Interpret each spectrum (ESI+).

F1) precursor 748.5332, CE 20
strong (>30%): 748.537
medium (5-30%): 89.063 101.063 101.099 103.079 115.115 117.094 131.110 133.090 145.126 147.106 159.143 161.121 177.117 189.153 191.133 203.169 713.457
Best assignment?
Likely multiply charged ion. This ion alone may not settle the call. (p = 0.90). RT = 1.9 min

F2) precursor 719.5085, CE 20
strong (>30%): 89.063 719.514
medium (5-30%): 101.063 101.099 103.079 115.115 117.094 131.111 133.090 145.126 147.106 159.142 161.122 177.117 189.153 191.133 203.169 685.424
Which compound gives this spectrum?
Likely multiply charged ion. This ion alone may not settle the call. (p = 0.90) The spectrum may be mixed. RT = 2.0 min

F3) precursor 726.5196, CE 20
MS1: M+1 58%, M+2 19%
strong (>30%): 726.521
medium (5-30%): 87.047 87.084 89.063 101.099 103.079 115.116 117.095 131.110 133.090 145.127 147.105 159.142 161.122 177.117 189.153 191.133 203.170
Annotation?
Likely multiply charged ion. This ion alone may not settle the call. (p = 0.90). RT = 2.0 min

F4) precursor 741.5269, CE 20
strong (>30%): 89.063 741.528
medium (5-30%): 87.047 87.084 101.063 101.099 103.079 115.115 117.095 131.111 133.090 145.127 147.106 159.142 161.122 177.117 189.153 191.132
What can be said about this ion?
Likely multiply charged ion. This ion alone may not settle the call. (p = 0.90) The spectrum may be mixed. RT = 2.0 min

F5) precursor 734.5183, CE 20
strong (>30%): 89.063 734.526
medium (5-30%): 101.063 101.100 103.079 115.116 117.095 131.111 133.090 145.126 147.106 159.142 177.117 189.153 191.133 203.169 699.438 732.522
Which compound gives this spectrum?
Likely multiply charged ion. This ion alone may not settle the call. (p = 0.90) The spectrum may be mixed. RT = 2.0 min

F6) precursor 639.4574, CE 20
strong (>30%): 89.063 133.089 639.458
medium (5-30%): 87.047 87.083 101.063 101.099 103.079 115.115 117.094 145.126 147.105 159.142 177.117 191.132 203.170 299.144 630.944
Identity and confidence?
Likely multiply charged ion. This ion alone may not settle the call. (p = 0.90) The spectrum may be mixed. RT = 2.0 min

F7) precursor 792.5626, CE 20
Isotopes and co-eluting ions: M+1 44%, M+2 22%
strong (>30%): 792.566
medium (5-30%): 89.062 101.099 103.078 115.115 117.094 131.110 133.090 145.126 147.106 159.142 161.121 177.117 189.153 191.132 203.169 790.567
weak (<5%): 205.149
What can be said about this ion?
Likely multiply charged ion. This ion alone may not settle the call. (p = 0.90). RT = 2.0 min

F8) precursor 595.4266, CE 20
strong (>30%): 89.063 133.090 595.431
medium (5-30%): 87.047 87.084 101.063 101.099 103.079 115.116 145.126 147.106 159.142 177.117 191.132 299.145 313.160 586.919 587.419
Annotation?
Likely multiply charged ion. This ion alone may not settle the call. (p = 0.90) The spectrum may be mixed. RT = 2.0 min

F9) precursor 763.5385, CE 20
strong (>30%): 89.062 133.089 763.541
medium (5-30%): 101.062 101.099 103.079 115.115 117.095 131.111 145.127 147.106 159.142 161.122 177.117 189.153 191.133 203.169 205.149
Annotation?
Likely multiply charged ion. This ion alone may not settle the call. (p = 0.90) The spectrum may be mixed. RT = 2.0 min

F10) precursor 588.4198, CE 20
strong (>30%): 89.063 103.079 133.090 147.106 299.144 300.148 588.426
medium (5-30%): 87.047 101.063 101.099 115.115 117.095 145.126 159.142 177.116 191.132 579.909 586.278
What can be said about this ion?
Likely multiply charged ion. This ion alone may not settle the call. (p = 0.90) The spectrum may be mixed. RT = 2.0 min

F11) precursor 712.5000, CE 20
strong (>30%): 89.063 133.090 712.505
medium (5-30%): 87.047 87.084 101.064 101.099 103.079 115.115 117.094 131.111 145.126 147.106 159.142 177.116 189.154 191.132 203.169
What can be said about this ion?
Likely multiply charged ion. This ion alone may not settle the call. (p = 0.90) The spectrum may be mixed. RT = 2.0 min

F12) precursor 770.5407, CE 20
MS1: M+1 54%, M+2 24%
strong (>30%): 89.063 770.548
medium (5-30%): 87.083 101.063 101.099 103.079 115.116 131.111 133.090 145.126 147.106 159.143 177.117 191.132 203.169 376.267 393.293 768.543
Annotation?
Likely multiply charged ion. This ion alone may not settle the call. (p = 0.90). RT = 2.0 min

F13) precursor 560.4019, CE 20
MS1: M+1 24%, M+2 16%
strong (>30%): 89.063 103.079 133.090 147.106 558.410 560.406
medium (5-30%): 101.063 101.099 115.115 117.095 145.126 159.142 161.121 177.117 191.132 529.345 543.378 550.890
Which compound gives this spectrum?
Ion formula C26H58NO11+; adduct and structure open. A better scan would help confirm this. Much of the strong signal is not assigned to this ion. RT = 2.1 min

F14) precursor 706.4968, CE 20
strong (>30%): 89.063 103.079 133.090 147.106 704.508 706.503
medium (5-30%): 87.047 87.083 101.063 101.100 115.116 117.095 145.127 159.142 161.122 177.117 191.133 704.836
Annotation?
Tentative composition C33H72NO14+. The spectrum may be mixed. RT = 2.1 min

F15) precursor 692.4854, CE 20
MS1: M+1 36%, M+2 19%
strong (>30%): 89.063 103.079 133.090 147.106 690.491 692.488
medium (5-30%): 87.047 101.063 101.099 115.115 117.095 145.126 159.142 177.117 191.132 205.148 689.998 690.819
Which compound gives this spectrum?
Tentative composition C32H70NO14+. A better scan would help confirm this. RT = 2.1 min

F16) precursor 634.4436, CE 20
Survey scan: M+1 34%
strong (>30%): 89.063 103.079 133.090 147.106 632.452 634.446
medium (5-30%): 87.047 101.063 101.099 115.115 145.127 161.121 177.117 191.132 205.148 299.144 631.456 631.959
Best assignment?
Ion formula C29H64NO13+; adduct and structure open. A better scan would help confirm this. RT = 2.1 min

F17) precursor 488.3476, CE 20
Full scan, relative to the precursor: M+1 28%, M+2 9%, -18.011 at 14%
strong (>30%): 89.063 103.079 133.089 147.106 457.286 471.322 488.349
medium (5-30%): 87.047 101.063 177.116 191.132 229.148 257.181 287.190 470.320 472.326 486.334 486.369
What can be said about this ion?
Tentative composition C22H50NO10+. RT = 2.2 min

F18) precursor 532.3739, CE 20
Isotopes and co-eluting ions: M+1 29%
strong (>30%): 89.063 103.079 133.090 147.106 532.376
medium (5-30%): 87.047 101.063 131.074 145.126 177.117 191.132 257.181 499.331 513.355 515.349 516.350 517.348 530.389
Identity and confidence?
Ion formula C24H54NO11+; adduct and structure open. RT = 2.2 min

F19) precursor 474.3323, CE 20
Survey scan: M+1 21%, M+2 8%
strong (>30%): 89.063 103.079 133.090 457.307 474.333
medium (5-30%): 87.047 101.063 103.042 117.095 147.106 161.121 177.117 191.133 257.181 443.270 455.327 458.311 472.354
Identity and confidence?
Ion formula C21H48NO10+; adduct and structure open. A better scan would help confirm this. RT = 2.2 min

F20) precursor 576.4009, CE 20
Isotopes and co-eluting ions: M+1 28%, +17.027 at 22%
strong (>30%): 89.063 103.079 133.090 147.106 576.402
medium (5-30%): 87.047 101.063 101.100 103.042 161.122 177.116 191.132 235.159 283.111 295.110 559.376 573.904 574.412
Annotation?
Tentative composition C26H58NO12+. A better scan would help confirm this. RT = 2.2 min

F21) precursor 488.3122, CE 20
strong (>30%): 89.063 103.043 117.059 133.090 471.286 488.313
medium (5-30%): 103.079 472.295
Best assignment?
Tentative composition C21H46NO11+. A better scan would help confirm this. (p = 0.88). RT = 2.7 min

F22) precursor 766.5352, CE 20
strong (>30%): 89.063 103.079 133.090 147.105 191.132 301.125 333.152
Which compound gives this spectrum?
Tentative composition C39H76NO13+. (p = 0.54) The spectrum may be mixed. RT = 3.5 min

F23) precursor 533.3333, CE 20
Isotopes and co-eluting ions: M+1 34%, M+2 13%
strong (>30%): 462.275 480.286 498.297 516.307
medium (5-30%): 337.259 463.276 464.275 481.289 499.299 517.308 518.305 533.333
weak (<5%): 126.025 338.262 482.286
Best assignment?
[M+NH4]+ of C26H45NO7S; probably Taurocholic acid, CC(CCC(=O)NCCS(=O)(=O)O)C1CCC2C3C(O)CC4CC(O)CCC4(C)C3CC(O)C12C or a near isomer. Class: Steroids and steroid derivatives. (p = 0.70). RT = 3.7 min.
Ranked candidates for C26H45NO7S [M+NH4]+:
- Taurocholic acid, CC(CCC(=O)NCCS(=O)(=O)O)C1CCC2C3C(O)CC4CC(O)CCC4(C)C3CC(O)C12C 11%
- CC(CCC(=O)NCCS(=O)(=O)O)C1CCC2C3C(O)CC4CC(O)CCC4(C)C3(O)CCC12C 3%
- none of these 86%

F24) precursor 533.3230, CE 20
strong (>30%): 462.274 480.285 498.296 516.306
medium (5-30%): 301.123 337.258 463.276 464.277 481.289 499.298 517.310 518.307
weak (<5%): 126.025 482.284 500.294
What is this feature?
Ion formula C26H49N2O7S+; adduct and structure open. A better scan would help confirm this. RT = 4.3 min

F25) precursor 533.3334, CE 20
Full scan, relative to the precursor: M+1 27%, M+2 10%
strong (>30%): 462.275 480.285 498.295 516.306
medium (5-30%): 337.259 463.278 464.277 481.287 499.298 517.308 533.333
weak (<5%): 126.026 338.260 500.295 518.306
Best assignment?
[M+NH4]+ of C26H45NO7S; probably Taurocholic acid, CC(CCC(=O)NCCS(=O)(=O)O)C1CCC2C3C(O)CC4CC(O)CCC4(C)C3CC(O)C12C or a near isomer. Class: Steroids and steroid derivatives. (p = 0.71). RT = 4.5 min.
Ranked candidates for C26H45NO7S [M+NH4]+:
- Taurocholic acid, CC(CCC(=O)NCCS(=O)(=O)O)C1CCC2C3C(O)CC4CC(O)CCC4(C)C3CC(O)C12C 11%
- CC(CCC(=O)NCCS(=O)(=O)O)C1CCC2C3C(O)CC4CC(O)CCC4(C)C3(O)CCC12C 3%
- none of these 86%

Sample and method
Species: Homo sapiens
MS platform: Bruker Impact II QqTOF
Preparation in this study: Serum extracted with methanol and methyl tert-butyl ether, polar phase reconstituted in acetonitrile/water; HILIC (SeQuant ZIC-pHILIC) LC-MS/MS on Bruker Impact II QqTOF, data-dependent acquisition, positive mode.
Method: HILIC; SeQuant ZIC-pHILIC Column; Bruker Impact II QqTOF
Clinical group: decompensated NAFLD-related cirrhosis
Material: serum
Sample: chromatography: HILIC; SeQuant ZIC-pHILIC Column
Data set: Cirrhosis-related metabolomics study
